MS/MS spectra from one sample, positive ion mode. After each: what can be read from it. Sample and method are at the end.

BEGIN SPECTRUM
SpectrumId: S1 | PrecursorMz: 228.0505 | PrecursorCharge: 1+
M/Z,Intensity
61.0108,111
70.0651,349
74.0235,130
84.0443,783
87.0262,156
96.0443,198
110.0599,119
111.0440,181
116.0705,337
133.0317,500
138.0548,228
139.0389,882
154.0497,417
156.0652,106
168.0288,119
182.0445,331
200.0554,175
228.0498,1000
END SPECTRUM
Ion formula probably C9H10NO6+. (p = 0.76). Observed at 1.6 min.
Peaks:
74.0235: C2H4NO2+
84.0443: C4H6NO+
96.0443: C5H6NO+
110.0599: C6H8NO+
111.0440: C6H7O2+
138.0548: C7H8NO2+
139.0389: C7H7O3+
154.0497: C7H8NO3+
156.0652: C7H10NO3+
168.0288: C7H6NO4+
182.0445: C8H8NO4+
200.0554: C8H10NO5+
228.0498: C9H10NO6+ (precursor)

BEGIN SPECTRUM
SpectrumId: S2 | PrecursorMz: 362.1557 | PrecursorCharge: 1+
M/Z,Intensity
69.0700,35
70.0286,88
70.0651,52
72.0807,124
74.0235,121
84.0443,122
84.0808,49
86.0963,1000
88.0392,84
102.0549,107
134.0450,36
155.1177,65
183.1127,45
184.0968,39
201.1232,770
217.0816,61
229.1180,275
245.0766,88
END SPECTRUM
Tentatively Asp-Leu-Asp, CC(C)CC(NC(=O)C(N)CC(=O)O)C(=O)NC(CC(=O)O)C(=O)O or a related isomer (C14H23N3O8, [M+H]+). Likely class: Peptidomimetics. (p = 0.52). Observed at 1.6 min.
Peaks:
70.0286: C3H4NO+
70.0651: C4H8N+
72.0807: C4H10N+
74.0235: C2H4NO2+
84.0443: C4H6NO+
84.0808: C5H10N+
86.0963: C5H12N+
88.0392: C3H6NO2+
102.0549: C4H8NO2+
155.1177: C8H15N2O+
183.1127: C9H15N2O2+
201.1232: C9H17N2O3+
217.0816: C8H13N2O5+
229.1180: C10H17N2O4+
245.0766: C9H13N2O6+
Ranked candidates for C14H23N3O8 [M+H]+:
Asp-Ile-Asp, CCC(C)C(NC(=O)C(N)CC(=O)O)C(=O)NC(CC(=O)O)C(=O)O, p=0.10
Asp-Leu-Asp, CC(C)CC(NC(=O)C(N)CC(=O)O)C(=O)NC(CC(=O)O)C(=O)O, p=0.08
CC(C)CC(NC(=O)CC(N)C(=O)O)C(=O)NC(CC(=O)O)C(=O)O (in silico), p=0.04
something else, p=0.78

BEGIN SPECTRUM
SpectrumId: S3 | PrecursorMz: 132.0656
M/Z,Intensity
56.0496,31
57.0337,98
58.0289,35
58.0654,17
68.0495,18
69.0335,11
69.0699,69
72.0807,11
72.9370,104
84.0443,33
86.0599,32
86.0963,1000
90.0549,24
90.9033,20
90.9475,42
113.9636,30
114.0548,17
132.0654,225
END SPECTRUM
Ion formula probably C5H10NO3+. Some main peaks are unassigned, so the spectrum may be mixed. Observed at 1.7 min.

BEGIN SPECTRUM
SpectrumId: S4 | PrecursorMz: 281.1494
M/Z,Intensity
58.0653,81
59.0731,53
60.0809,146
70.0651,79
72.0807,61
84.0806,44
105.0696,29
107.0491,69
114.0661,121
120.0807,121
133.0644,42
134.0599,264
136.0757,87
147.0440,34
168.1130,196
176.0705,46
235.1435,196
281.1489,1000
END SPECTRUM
[M]+ of C14H21N2O4; best candidate, uncertain: C[N+](C)(C)CC(=O)NC(Cc1ccc(O)cc1)C(=O)O. (p = 0.67). Observed at 1.7 min.
Peaks:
58.0653: C3H8N+
60.0809: C3H10N+
70.0651: C4H8N+
72.0807: C4H10N+
84.0806: C5H10N+
105.0696: C8H9+
107.0491: C7H7O+
120.0807: C8H10N+
133.0644: C9H9O+
134.0599: C8H8NO+
136.0757: C8H10NO+
147.0440: C9H7O2+
176.0705: C10H10NO2+
235.1435: C13H19N2O2+
281.1489: C14H21N2O4+ (precursor)
Ranked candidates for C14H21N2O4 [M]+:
C[N+](C)(C)CC(=O)NC(Cc1ccc(O)cc1)C(=O)O, p=0.67
something else, p=0.33

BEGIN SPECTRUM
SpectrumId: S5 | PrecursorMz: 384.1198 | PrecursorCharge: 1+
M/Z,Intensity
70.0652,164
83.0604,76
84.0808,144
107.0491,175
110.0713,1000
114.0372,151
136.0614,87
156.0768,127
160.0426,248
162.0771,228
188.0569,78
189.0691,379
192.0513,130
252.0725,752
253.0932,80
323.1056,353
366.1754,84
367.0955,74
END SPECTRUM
Ion formula probably C16H22N3O6S+. This scan alone may not settle the call. (p = 0.64). Observed at 1.7 min.
Peaks:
70.0652: C4H8N+
83.0604: C4H7N2+
84.0808: C5H10N+
107.0491: C7H7O+
110.0713: C5H8N3+
114.0372: C5H8NS+
156.0768: C6H10N3O2+
160.0426: C6H10NO2S+
323.1056: C15H19N2O4S+
367.0955: C16H19N2O6S+
Ranked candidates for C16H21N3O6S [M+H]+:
amoxicilloic acid, CC1(C)SC(C(NC(=O)C(N)c2ccc(O)cc2)C(=O)O)NC1C(=O)O, p=0.17
something else, p=0.83

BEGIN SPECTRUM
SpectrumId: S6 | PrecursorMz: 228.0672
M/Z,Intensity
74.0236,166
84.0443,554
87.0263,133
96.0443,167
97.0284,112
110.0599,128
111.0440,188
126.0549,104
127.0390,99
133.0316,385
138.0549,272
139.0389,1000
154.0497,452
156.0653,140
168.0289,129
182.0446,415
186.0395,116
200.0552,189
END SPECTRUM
Small ions: 127.0390 C6H7O3+, 126.0549 C6H8NO2+, 97.0284 C5H5O2+, 84.0443 C4H6NO+, 74.0236 C2H4NO2+. Possible markers: 84.0443 (glutamate or glutamine fragment). Formula: undetermined. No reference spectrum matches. Observed at 1.7 min.

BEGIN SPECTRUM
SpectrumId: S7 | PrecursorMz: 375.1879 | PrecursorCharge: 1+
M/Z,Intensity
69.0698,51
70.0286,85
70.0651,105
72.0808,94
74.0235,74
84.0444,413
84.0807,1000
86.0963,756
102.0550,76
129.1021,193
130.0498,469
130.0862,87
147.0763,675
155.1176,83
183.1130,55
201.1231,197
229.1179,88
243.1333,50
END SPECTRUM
Tentatively Leu-Asp-Gln, CC(C)CC(N)C(=O)NC(CC(=O)O)C(=O)NC(CCC(N)=O)C(=O)O or a related isomer (C15H26N4O7, [M+H]+). (p = 0.51). Observed at 1.7 min.
Peaks:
69.0698: C5H9+
70.0286: C3H4NO+
70.0651: C4H8N+
72.0808: C4H10N+
74.0235: C2H4NO2+
84.0444: C4H6NO+
84.0807: C5H10N+
86.0963: C5H12N+
102.0550: C4H8NO2+
129.1021: C6H13N2O+
130.0498: C5H8NO3+
130.0862: C6H12NO2+
147.0763: C5H11N2O3+
155.1176: C8H15N2O+
183.1130: C9H15N2O2+
201.1231: C9H17N2O3+
229.1179: C10H17N2O4+
243.1333: C11H19N2O4+

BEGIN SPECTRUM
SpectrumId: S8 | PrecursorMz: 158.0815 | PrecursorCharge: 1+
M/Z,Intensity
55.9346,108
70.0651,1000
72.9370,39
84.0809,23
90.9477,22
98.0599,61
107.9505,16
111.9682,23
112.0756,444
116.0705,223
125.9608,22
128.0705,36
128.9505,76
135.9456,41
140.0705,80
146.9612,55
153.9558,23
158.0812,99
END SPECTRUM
Likely N-acetylproline, CC(=O)N1CCCC1C(=O)O (C7H11NO3, [M+H]+). Likely class: Carboxylic acids and derivatives. (p = 0.84). Observed at 1.7 min.
Peaks:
70.0651: C4H8N+ pyrrolinium (proline/pyrrolidine immonium)
98.0599: C5H8NO+
112.0756: C6H10NO+
116.0705: C5H10NO2+
140.0705: C7H10NO2+
158.0812: C7H12NO3+ (precursor)
Ranked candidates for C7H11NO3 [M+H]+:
N-acetylproline, CC(=O)N1CCCC1C(=O)O, p=0.84
something else, p=0.16

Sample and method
Source: Mus musculus
Instrument: Q Exactive
Study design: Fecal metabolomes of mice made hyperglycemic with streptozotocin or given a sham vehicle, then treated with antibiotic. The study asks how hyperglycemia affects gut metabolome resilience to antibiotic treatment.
Strain: C57BL/6J
Material: feces
Method: Q Exactive
Data set: Hyperglycemic Gut Antibiotic Resilience
MassIVE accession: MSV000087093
